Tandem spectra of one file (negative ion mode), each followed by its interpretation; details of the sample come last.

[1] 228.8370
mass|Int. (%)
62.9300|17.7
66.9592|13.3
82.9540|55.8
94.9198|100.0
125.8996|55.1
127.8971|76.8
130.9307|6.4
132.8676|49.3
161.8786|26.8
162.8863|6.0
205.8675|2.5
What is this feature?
Reads as inorganic or metal-containing ion. tR 28.3 min. Energy setting: 77.

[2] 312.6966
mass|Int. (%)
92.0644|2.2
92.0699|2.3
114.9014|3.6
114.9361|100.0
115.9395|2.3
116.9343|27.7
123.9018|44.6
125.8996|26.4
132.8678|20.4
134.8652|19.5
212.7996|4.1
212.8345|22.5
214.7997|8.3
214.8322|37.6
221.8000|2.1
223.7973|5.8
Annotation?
Reads as inorganic or metal-containing ion. The spectrum may be mixed. tR 28.3 min. Energy setting: 77.

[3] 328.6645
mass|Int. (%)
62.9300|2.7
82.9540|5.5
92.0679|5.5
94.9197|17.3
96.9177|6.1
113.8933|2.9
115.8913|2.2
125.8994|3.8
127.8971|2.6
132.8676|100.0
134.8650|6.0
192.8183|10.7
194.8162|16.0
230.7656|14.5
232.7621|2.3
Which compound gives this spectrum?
Reads as inorganic or metal-containing ion. tR 28.3 min. Energy setting: 77.

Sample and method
Acquired on: Thermo Q Exactive Orbitrap
Sample: run type: pooled QC; method: MS/MS negative mode; material: Cultured cells; chromatography: HILIC; SeQuant ZIC-pHILIC (150 x 4.2 mm, 5 um)
Data set: Chemoresistant Cancer Cell Lines are Characterized by Migratory, Amino Acid Metabolism, Protein Catabolism and IFN1 Signalling Perturbations
